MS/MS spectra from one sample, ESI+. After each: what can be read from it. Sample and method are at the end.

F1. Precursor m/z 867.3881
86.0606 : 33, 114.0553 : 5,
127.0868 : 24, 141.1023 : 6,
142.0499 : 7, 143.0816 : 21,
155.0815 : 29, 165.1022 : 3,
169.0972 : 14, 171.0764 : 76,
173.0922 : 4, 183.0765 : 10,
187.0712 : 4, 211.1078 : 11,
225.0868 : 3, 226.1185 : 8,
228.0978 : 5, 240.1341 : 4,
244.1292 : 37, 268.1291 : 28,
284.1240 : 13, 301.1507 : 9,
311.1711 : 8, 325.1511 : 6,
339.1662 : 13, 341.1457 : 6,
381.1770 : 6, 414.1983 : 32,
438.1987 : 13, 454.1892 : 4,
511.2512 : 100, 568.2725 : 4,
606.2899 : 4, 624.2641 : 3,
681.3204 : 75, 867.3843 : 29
Best ion formula, uncertain: C36H55N10O15+. (p = 0.54). Elutes at 1.1 min.
Peak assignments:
- 867.3843: C36H55N10O15+ (precursor)
- 284.1240: C12H18N3O5+
- 268.1291: C12H18N3O4+
- 244.1292: C10H18N3O4+
- 228.0978: C9H14N3O4+
- 226.1185: C10H16N3O3+
- 211.1078: C10H15N2O3+
- 187.0712: C7H11N2O4+
- 183.0765: C8H11N2O3+
- 171.0764: C7H11N2O3+
- 169.0972: C8H13N2O2+
- 155.0815: C7H11N2O2+
- 143.0816: C6H11N2O2+
- 142.0499: C6H8NO3+
- 141.1023: C7H13N2O+
- 127.0868: C6H11N2O+
- 114.0553: C5H8NO2+
- 86.0606: C4H8NO+

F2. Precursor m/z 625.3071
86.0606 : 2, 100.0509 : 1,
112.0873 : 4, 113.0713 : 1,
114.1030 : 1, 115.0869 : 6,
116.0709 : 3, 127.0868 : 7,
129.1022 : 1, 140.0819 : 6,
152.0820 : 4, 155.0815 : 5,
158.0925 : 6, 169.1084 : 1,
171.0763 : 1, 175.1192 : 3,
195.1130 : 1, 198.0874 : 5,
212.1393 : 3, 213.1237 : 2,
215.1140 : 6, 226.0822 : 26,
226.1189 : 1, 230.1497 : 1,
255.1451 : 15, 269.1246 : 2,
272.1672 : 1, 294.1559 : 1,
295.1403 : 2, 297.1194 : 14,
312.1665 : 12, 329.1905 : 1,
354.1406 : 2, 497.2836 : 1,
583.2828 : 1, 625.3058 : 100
Small ions: 158.0925 C6H12N3O2+, 155.0815 C7H11N2O2+, 152.0820 C7H10N3O+, 140.0819 C6H10N3O+, 127.0868 C6H11N2O+, 116.0709 C5H10NO2+, 115.0869 C5H11N2O+, 112.0873 C5H10N3+, 86.0606 C4H8NO+. No confident formula. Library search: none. Elutes at 1.1 min.

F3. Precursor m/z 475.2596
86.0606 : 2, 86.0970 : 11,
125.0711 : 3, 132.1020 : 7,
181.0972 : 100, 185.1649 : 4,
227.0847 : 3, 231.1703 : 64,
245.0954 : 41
Ranked ion formulas (unconfirmed): C29H35N2O4+ 0.71. If right, neutral C29H34N2O4, [M+H]+. If C29H35N2O4+: main product ions: 245.0954 C18H13O+, 231.1703 C11H23N2O3+, 181.0972 C9H13N2O2+, 132.1020 C6H14NO2+, 86.0970 C5H12N+. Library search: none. Elutes at 1.2 min.

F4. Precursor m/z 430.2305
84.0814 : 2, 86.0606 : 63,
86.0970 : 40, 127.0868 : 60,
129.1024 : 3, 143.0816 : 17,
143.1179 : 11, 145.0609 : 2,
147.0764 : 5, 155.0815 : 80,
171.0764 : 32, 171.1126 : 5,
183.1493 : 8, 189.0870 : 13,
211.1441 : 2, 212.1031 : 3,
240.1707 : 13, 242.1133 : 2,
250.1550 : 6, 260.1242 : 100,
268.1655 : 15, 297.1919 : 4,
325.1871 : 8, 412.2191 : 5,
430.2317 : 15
Likely formula C18H31N5O7 ([M+H]+, ion C18H32N5O7+). Likely class: Polypeptides. (p = 0.74). Elutes at 1.2 min.
Peak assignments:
- 430.2317: C18H32N5O7+ (precursor)
- 412.2191: C18H30N5O6+ loss of H2O
- 325.1871: C15H25N4O4+
- 268.1655: C13H22N3O3+
- 260.1242: C10H18N3O5+
- 250.1550: C13H20N3O2+
- 240.1707: C12H22N3O2+
- 189.0870: C7H13N2O4+
- 183.1493: C10H19N2O+
- 171.1126: C8H15N2O2+
- 171.0764: C7H11N2O3+
- 155.0815: C7H11N2O2+
- 147.0764: C5H11N2O3+
- 143.1179: C7H15N2O+
- 143.0816: C6H11N2O2+
- 127.0868: C6H11N2O+
- 86.0970: C5H12N+
- 86.0606: C4H8NO+
Chance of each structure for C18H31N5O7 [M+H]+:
- CC(C)CC(NC(=O)C1CCCN1C(=O)CN)C(=O)NCC(=O)NC(CO)C(=O)O 0.07
- CCC(C)C(NC(=O)C1CCCN1C(=O)CN)C(=O)NCC(=O)NC(CO)C(=O)O 0.04
- not listed 0.89

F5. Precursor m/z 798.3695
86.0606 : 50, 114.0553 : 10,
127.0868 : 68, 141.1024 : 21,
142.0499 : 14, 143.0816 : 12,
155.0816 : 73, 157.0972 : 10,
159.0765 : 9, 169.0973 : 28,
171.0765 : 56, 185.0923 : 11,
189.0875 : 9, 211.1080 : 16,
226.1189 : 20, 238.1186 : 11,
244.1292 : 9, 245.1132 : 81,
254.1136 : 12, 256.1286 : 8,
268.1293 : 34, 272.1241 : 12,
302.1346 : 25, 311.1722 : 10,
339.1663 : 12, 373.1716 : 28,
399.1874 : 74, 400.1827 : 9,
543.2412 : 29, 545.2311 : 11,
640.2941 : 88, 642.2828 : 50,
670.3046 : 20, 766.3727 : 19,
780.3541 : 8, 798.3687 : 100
Small ions: 171.0765 C7H11N2O3+, 169.0973 C8H13N2O2+, 159.0765 C6H11N2O3+, 157.0972 C7H13N2O2+, 155.0816 C7H11N2O2+, 143.0816 C6H11N2O2+, 142.0499 C6H8NO3+, 141.1024 C7H13N2O+, 127.0868 C6H11N2O+, 114.0553 C5H8NO2+, 86.0606 C4H8NO+. No confident formula. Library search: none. Elutes at 1.2 min.

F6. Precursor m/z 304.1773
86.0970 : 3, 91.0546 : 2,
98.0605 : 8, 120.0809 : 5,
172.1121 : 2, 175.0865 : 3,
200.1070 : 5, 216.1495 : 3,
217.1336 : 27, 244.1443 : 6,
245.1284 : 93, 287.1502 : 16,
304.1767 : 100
Tentatively N=C(N)NCCCC1NC(=O)C(Cc2ccccc2)NC1=O or a related isomer (C15H21N5O2, [M+H]+). Likely class: Carboxylic acids and derivatives. (p = 0.59). Elutes at 1.2 min.
Peak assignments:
- 304.1767: C15H22N5O2+ (precursor)
- 287.1502: C15H19N4O2+ loss of NH3
- 245.1284: C14H17N2O2+ loss of CH5N3
- 244.1443: C14H18N3O+ loss of CH4N2O
- 217.1336: C13H17N2O+ loss of C2H5N3O
- 200.1070: C13H14NO+
- 120.0809: C8H10N+
- 98.0605: C5H8NO+
Chance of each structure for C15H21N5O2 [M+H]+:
- N=C(N)NCCCC1NC(=O)C(Cc2ccccc2)NC1=O 0.59
- not listed 0.41

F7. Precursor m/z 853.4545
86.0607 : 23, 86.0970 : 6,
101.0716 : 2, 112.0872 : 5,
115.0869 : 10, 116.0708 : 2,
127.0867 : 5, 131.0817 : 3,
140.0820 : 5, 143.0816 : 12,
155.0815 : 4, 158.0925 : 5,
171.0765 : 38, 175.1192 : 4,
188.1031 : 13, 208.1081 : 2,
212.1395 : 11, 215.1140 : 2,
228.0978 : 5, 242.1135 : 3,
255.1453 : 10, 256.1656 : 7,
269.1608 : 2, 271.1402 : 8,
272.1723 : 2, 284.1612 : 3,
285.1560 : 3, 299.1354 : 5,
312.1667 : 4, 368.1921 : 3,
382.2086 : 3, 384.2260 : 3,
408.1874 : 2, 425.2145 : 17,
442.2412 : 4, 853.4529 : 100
Best ion formula, uncertain: C36H61N12O12+. (p = 0.63). Elutes at 1.2 min.
Peak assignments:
- 853.4529: C36H61N12O12+ (precursor)
- 285.1560: C12H21N4O4+
- 272.1723: C11H22N5O3+
- 256.1656: C12H22N3O3+
- 255.1453: C11H19N4O3+
- 242.1135: C10H16N3O4+
- 228.0978: C9H14N3O4+
- 215.1140: C8H15N4O3+
- 212.1395: C10H18N3O2+
- 208.1081: C10H14N3O2+
- 188.1031: C7H14N3O3+
- 175.1192: C6H15N4O2+
- 171.0765: C7H11N2O3+
- 158.0925: C6H12N3O2+
- 155.0815: C7H11N2O2+
- 143.0816: C6H11N2O2+
- 140.0820: C6H10N3O+
- 131.0817: C5H11N2O2+
- 127.0867: C6H11N2O+
- 116.0708: C5H10NO2+
- 115.0869: C5H11N2O+
- 112.0872: C5H10N3+
- 101.0716: C4H9N2O+
- 86.0970: C5H12N+
- 86.0607: C4H8NO+

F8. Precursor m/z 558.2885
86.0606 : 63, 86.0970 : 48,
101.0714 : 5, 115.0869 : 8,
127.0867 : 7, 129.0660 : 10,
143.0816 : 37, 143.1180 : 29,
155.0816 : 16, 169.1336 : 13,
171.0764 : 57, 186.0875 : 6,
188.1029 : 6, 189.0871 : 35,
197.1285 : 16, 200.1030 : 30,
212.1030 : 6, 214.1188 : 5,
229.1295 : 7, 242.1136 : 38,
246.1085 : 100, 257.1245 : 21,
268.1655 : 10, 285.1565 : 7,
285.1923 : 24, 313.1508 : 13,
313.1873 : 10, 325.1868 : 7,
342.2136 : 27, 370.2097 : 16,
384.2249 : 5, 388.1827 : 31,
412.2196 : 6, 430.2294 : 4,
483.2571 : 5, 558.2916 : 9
Best ion formula, uncertain: C23H40N7O9+. This scan alone may not settle the call. (p = 0.73). Elutes at 1.2 min.
Peak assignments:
- 558.2916: C23H40N7O9+ (precursor)
- 483.2571: C21H35N6O7+ loss of C2H5NO2
- 430.2294: C18H32N5O7+
- 412.2196: C18H30N5O6+
- 388.1827: C15H26N5O7+
- 384.2249: C17H30N5O5+
- 370.2097: C16H28N5O5+
- 285.1923: C13H25N4O3+
- 285.1565: C12H21N4O4+
- 268.1655: C13H22N3O3+
- 246.1085: C9H16N3O5+
- 242.1136: C10H16N3O4+
- 229.1295: C9H17N4O3+
- 214.1188: C9H16N3O3+
- 212.1030: C9H14N3O3+
- 200.1030: C8H14N3O3+
- 197.1285: C10H17N2O2+
- 189.0871: C7H13N2O4+
- 188.1029: C7H14N3O3+
- 186.0875: C7H12N3O3+
- 171.0764: C7H11N2O3+
- 169.1336: C9H17N2O+
- 155.0816: C7H11N2O2+
- 143.1180: C7H15N2O+
- 143.0816: C6H11N2O2+
- 129.0660: C5H9N2O2+
- 127.0867: C6H11N2O+
- 115.0869: C5H11N2O+
- 101.0714: C4H9N2O+
- 86.0970: C5H12N+
- 86.0606: C4H8NO+

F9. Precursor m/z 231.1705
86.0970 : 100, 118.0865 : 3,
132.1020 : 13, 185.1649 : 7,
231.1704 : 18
Tentatively H-Ile-Val-OH, CCC(C)C(N)C(=O)NC(C(=O)O)C(C)C or a related isomer (C11H22N2O3, [M+H]+). Likely class: Carboxylic acids and derivatives. (p = 0.56). Elutes at 1.3 min.
Peak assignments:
- 231.1704: C11H23N2O3+ (precursor)
- 185.1649: C10H21N2O+ loss of CH2O2
- 132.1020: C6H14NO2+ loss of C5H9NO
- 86.0970: C5H12N+
Chance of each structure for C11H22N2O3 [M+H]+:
- H-Ile-Val-OH, CCC(C)C(N)C(=O)NC(C(=O)O)C(C)C 0.26
- Leucylvaline, CC(C)CC(N)C(=O)NC(C(=O)O)C(C)C 0.06
- not listed 0.68

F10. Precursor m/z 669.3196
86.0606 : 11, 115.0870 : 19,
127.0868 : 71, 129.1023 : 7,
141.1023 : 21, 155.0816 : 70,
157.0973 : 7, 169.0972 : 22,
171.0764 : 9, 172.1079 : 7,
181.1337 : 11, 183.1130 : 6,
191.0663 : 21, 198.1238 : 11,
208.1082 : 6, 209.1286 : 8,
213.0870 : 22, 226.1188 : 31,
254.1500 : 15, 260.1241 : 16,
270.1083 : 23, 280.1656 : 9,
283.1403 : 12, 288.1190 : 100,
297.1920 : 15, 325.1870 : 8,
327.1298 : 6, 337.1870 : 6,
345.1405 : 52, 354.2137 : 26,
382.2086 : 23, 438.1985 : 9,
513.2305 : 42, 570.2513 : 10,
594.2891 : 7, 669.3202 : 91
Best ion formula, uncertain: C28H45N8O11+. (p = 0.60). Elutes at 1.3 min.
Peak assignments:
- 669.3202: C28H45N8O11+ (precursor)
- 594.2891: C26H40N7O9+ loss of C2H5NO2
- 570.2513: C23H36N7O10+ loss of C5H9NO
- 513.2305: C21H33N6O9+
- 288.1190: C11H18N3O6+
- 280.1656: C14H22N3O3+
- 270.1083: C11H16N3O5+
- 260.1241: C10H18N3O5+
- 254.1500: C12H20N3O3+
- 226.1188: C10H16N3O3+
- 213.0870: C9H13N2O4+
- 209.1286: C11H17N2O2+
- 208.1082: C10H14N3O2+
- 198.1238: C9H16N3O2+
- 191.0663: C6H11N2O5+
- 183.1130: C9H15N2O2+
- 181.1337: C10H17N2O+
- 172.1079: C7H14N3O2+
- 171.0764: C7H11N2O3+
- 169.0972: C8H13N2O2+
- 157.0973: C7H13N2O2+
- 155.0816: C7H11N2O2+
- 141.1023: C7H13N2O+
- 129.1023: C6H13N2O+
- 127.0868: C6H11N2O+
- 115.0870: C5H11N2O+
- 86.0606: C4H8NO+

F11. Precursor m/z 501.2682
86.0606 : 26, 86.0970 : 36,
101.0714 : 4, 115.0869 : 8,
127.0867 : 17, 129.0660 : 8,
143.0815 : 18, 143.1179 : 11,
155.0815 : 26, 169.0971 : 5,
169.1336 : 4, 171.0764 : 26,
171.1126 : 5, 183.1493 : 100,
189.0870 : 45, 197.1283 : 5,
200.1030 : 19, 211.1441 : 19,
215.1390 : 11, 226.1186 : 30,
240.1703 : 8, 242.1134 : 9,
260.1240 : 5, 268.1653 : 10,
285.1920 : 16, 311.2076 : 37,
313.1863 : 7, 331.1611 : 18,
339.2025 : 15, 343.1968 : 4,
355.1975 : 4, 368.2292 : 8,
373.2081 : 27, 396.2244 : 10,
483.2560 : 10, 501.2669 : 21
Likely formula C21H36N6O8 ([M+H]+, ion C21H37N6O8+). (p = 0.77). Elutes at 1.3 min.
Peak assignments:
- 501.2669: C21H37N6O8+ (precursor)
- 483.2560: C21H35N6O7+ loss of H2O
- 396.2244: C18H30N5O5+
- 373.2081: C16H29N4O6+
- 355.1975: C16H27N4O5+
- 343.1968: C15H27N4O5+
- 331.1611: C13H23N4O6+
- 285.1920: C13H25N4O3+
- 268.1653: C13H22N3O3+
- 260.1240: C10H18N3O5+
- 242.1134: C10H16N3O4+
- 240.1703: C12H22N3O2+
- 226.1186: C10H16N3O3+
- 215.1390: C10H19N2O3+
- 211.1441: C11H19N2O2+
- 200.1030: C8H14N3O3+
- 197.1283: C10H17N2O2+
- 189.0870: C7H13N2O4+
- 183.1493: C10H19N2O+
- 171.1126: C8H15N2O2+
- 171.0764: C7H11N2O3+
- 169.1336: C9H17N2O+
- 169.0971: C8H13N2O2+
- 155.0815: C7H11N2O2+
- 143.1179: C7H15N2O+
- 143.0815: C6H11N2O2+
- 129.0660: C5H9N2O2+
- 127.0867: C6H11N2O+
- 115.0869: C5H11N2O+
- 101.0714: C4H9N2O+
- 86.0970: C5H12N+
- 86.0606: C4H8NO+

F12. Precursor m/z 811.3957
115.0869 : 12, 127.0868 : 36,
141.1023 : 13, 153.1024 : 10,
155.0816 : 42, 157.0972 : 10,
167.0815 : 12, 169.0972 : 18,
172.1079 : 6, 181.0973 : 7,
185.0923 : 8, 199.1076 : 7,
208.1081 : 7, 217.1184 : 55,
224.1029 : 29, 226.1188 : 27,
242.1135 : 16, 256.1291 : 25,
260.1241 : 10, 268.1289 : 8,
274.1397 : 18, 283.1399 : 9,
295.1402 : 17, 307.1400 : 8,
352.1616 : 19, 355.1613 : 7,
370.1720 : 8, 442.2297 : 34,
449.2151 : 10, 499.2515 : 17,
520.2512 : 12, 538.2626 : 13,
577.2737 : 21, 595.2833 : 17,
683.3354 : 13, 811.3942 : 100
Likely formula C34H54N10O13 ([M+H]+, ion C34H55N10O13+). (p = 0.78). Elutes at 1.3 min.
Peak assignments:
- 811.3942: C34H55N10O13+ (precursor)
- 274.1397: C11H20N3O5+
- 268.1289: C12H18N3O4+
- 260.1241: C10H18N3O5+
- 256.1291: C11H18N3O4+
- 242.1135: C10H16N3O4+
- 226.1188: C10H16N3O3+
- 224.1029: C10H14N3O3+
- 217.1184: C9H17N2O4+
- 208.1081: C10H14N3O2+
- 199.1076: C9H15N2O3+
- 185.0923: C8H13N2O3+
- 181.0973: C9H13N2O2+
- 172.1079: C7H14N3O2+
- 169.0972: C8H13N2O2+
- 167.0815: C8H11N2O2+
- 157.0972: C7H13N2O2+
- 155.0816: C7H11N2O2+
- 153.1024: C8H13N2O+
- 141.1023: C7H13N2O+
- 127.0868: C6H11N2O+
- 115.0869: C5H11N2O+
Chance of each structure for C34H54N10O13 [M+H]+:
- CC(N)C(=O)NCC(=O)N1CCCC1C(=O)NC(CO)C(=O)NCC(=O)N1CCCC1C(=O)NC(C)C(=O)NCC(=O)N1CCCC1C(=O)NC(C(=O)O)C(C)O (in silico) 0.13
- not listed 0.87

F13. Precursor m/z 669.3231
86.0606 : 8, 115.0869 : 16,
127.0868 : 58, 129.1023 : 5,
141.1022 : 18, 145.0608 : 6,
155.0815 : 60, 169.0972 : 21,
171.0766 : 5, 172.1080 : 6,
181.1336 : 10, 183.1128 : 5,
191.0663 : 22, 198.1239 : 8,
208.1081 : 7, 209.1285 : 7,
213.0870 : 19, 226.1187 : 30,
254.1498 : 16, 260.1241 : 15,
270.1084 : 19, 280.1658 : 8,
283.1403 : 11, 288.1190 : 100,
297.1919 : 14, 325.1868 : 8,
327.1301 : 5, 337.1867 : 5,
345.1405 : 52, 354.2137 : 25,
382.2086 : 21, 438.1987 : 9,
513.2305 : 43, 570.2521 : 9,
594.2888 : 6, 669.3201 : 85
Best ion formula, uncertain: C28H45N8O11+. (p = 0.60). Elutes at 1.3 min.
Peak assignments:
- 669.3201: C28H45N8O11+ (precursor)
- 594.2888: C26H40N7O9+ loss of C2H5NO2
- 570.2521: C23H36N7O10+ loss of C5H9NO
- 513.2305: C21H33N6O9+
- 288.1190: C11H18N3O6+
- 280.1658: C14H22N3O3+
- 270.1084: C11H16N3O5+
- 260.1241: C10H18N3O5+
- 254.1498: C12H20N3O3+
- 226.1187: C10H16N3O3+
- 213.0870: C9H13N2O4+
- 209.1285: C11H17N2O2+
- 208.1081: C10H14N3O2+
- 198.1239: C9H16N3O2+
- 191.0663: C6H11N2O5+
- 183.1128: C9H15N2O2+
- 181.1336: C10H17N2O+
- 172.1080: C7H14N3O2+
- 171.0766: C7H11N2O3+
- 169.0972: C8H13N2O2+
- 155.0815: C7H11N2O2+
- 145.0608: C5H9N2O3+
- 141.1022: C7H13N2O+
- 129.1023: C6H13N2O+
- 127.0868: C6H11N2O+
- 115.0869: C5H11N2O+
- 86.0606: C4H8NO+

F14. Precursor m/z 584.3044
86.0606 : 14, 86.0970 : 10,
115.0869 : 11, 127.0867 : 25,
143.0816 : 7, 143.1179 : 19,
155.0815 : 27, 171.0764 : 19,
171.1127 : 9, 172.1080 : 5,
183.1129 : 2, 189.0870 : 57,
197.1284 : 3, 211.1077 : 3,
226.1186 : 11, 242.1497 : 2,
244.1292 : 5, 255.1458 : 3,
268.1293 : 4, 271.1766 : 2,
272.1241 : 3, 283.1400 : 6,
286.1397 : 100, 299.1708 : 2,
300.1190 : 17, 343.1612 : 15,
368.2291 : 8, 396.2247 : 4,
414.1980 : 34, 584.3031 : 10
Best ion formula, uncertain: C25H42N7O9+. (p = 0.70). Elutes at 1.3 min.
Peak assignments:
- 584.3031: C25H42N7O9+ (precursor)
- 414.1980: C17H28N5O7+
- 343.1612: C14H23N4O6+
- 300.1190: C12H18N3O6+
- 286.1397: C12H20N3O5+
- 244.1292: C10H18N3O4+
- 226.1186: C10H16N3O3+
- 189.0870: C7H13N2O4+
- 172.1080: C7H14N3O2+
- 171.1127: C8H15N2O2+
- 171.0764: C7H11N2O3+
- 155.0815: C7H11N2O2+
- 143.1179: C7H15N2O+
- 143.0816: C6H11N2O2+
- 127.0867: C6H11N2O+
- 115.0869: C5H11N2O+
- 86.0970: C5H12N+
- 86.0606: C4H8NO+

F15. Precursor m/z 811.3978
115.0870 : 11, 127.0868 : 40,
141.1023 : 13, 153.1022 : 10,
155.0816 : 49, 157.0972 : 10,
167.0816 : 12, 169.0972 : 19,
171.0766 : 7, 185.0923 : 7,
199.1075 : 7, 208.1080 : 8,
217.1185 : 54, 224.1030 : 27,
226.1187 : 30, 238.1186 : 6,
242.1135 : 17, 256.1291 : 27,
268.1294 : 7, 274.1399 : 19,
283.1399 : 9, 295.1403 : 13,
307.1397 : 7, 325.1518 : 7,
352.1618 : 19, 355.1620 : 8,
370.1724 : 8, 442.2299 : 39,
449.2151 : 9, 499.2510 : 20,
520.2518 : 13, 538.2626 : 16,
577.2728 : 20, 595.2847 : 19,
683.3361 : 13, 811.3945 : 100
Likely formula C34H54N10O13 ([M+H]+, ion C34H55N10O13+). (p = 0.78). Elutes at 1.3 min.
Peak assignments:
- 811.3945: C34H55N10O13+ (precursor)
- 683.3361: C29H47N8O11+
- 274.1399: C11H20N3O5+
- 268.1294: C12H18N3O4+
- 256.1291: C11H18N3O4+
- 242.1135: C10H16N3O4+
- 238.1186: C11H16N3O3+
- 226.1187: C10H16N3O3+
- 224.1030: C10H14N3O3+
- 217.1185: C9H17N2O4+
- 208.1080: C10H14N3O2+
- 199.1075: C9H15N2O3+
- 185.0923: C8H13N2O3+
- 171.0766: C7H11N2O3+
- 169.0972: C8H13N2O2+
- 167.0816: C8H11N2O2+
- 157.0972: C7H13N2O2+
- 155.0816: C7H11N2O2+
- 153.1022: C8H13N2O+
- 141.1023: C7H13N2O+
- 127.0868: C6H11N2O+
- 115.0870: C5H11N2O+
Chance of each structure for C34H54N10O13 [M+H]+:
- CC(N)C(=O)NCC(=O)N1CCCC1C(=O)NC(CO)C(=O)NCC(=O)N1CCCC1C(=O)NC(C)C(=O)NCC(=O)N1CCCC1C(=O)NC(C(=O)O)C(C)O (in silico) 0.13
- not listed 0.87

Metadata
Instrument: Q Exactive
Preparation in this study: Culture extracts, PPL solid-phase extraction, with or without acidification to pH 2; Q Exactive DDA-MS/MS, native ESI with or without post-column iron addition.
Run details: method: native ESI with post-column iron addition; extract: PPL SPE, not acidified; medium: iron-supplemented medium; run type: medium control
Title: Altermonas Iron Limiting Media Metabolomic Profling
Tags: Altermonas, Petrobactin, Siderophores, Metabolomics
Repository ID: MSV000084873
